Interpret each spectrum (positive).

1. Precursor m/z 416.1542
[168.0892:2];[194.7957:5];[194.8458:4];[194.9272:5];[194.9452:2];[200.2531:5];[223.0961:100] [C12H15O4+ (loss of C6H11NO6)];[270.2225:3];[280.2848:2];[321.8383:2];[321.9209:2];[322.1236:3];[322.2181:2];[322.2851:2];[340.9866:3];[341.1198:12];[341.2212:2];[343.0367:5];[348.9121:2];[352.9282:2];[381.1181:9] [C18H21O9+ (loss of H2O + NH3)];[387.9443:2];[398.2440:3];[399.1273:20] [C18H23O10+ (loss of NH3)];[409.3043:2]
Annotation?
Best ion formula, uncertain: C18H26NO10+. It comes off at 5.0 min.

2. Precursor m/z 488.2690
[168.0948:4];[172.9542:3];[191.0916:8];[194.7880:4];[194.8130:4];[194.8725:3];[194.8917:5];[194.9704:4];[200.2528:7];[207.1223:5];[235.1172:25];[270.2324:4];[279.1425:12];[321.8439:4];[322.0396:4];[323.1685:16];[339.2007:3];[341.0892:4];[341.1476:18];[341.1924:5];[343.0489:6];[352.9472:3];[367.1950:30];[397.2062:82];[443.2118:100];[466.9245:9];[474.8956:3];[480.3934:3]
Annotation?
Neutral losses: C2H7N to 443.2118, C3H9NO2 to 397.2062. Formula candidates: C20H42NO12+ (59% of fragment height). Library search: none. It comes off at 5.3 min.

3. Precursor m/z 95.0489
[67.0536:6] [C5H7+ (loss of CO)];[67.9352:4];[68.0834:4];[70.0648:6];[70.0774:6];[70.0821:9];[70.0877:9];[70.0927:7];[70.0995:15];[77.0382:100] [C6H5+ (loss of H2O)];[79.0845:5];[82.9667:4];[95.0488:21] [precursor]
Annotation?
Likely formula C6H6O ([M+H]+, ion C6H7O+). It comes off at 4.8 min.
Candidates for C6H6O [M+H]+, with the chance of each: 0.39 Phenol, Oc1ccccc1; 0.07 Oxepine, C1=CC=COC=C1; 0.05 Benzene oxide, C1=CC2OC2C=C1; 0.49 something else

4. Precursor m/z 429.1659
[143.0256:2];[161.0221:17] [C4H6ClN4O+];[168.0968:3];[173.0224:9] [C5H6ClN4O+];[191.1037:45] [C8H11N6+];[194.7822:3];[194.8026:6];[194.8284:2];[194.8454:3];[194.8808:5];[194.9077:2];[194.9598:2];[200.2558:7];[229.1198:9] [C11H13N6+];[239.0689:92] [C10H12ClN4O+ (loss of C8H10N6)];[269.1505:100] [C14H17N6+ (loss of C4H5ClN4O)];[270.2168:4];[279.1022:4];[283.1979:3];[318.9224:4];[321.7863:3];[322.0435:3];[322.1398:2];[341.0195:16];[341.1258:16];[343.0560:4] [C12H8ClN10O+ (loss of C6H14)];[348.9084:3];[359.0282:13]
Best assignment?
Best ion formula, uncertain: C18H22ClN10O+. It comes off at 5.4 min.

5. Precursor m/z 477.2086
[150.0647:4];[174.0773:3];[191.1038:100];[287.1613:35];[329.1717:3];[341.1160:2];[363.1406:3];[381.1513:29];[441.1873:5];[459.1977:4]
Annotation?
Formula candidates: C23H34NaO9+ (88% of fragment height). The first would be C23H34O9 as [M+Na]+. Under C23H34NaO9+: main product ions: 459.1977 C23H32NaO8+, 381.1513 C17H26NaO8+, 287.1613 C16H24NaO3+, 191.1038 C10H16NaO2+. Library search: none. It comes off at 4.8 min.

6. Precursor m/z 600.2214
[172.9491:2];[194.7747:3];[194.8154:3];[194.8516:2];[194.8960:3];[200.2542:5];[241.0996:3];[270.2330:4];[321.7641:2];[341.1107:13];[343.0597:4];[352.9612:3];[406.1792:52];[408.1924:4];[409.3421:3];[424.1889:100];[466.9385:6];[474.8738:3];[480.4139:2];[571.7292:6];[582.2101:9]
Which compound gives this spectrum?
Neutral losses: C6H8O6 to 424.1889. Formula candidates: C34H34NO9+ (56% of fragment height). The first would be C34H33NO9 as [M+H]+. Under C34H34NO9+: fragments: 582.2101 C34H32NO8+, 424.1889 C28H26NO3+, 406.1792 C28H24NO2+, 343.0597 C21H11O5+. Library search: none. It comes off at 5.4 min.

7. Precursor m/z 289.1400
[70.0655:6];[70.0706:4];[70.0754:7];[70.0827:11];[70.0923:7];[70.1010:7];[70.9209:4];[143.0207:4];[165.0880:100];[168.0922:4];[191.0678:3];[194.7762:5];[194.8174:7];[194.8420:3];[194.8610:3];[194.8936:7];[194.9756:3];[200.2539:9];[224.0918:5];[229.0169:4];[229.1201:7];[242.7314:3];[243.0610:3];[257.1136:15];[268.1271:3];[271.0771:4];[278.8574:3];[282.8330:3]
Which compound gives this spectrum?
Neutral losses: CH4O to 257.1136. No confident formula. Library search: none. It comes off at 5.5 min.

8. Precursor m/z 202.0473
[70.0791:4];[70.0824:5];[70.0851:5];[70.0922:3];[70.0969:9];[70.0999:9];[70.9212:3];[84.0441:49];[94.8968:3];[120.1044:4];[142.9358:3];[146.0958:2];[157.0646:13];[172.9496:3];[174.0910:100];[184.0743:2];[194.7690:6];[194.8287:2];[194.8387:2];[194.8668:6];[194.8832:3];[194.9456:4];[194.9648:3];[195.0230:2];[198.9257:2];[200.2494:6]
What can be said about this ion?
The ion is C9H9NNaO3+. Another ion of the same compound would help confirm this. Some main peaks are unassigned, so the spectrum may be mixed. It comes off at 4.8 min.

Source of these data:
Sample origin: Homo sapiens
Instrument: LTQ Orbitrap
Study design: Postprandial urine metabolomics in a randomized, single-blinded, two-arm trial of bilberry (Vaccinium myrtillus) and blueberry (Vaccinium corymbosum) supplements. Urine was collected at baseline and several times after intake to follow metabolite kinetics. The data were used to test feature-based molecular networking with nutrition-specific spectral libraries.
Time: 48 h
Treatment: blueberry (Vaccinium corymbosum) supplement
Method: positive ionization, DDA, LTQ Orbitrap
Material: urine
Data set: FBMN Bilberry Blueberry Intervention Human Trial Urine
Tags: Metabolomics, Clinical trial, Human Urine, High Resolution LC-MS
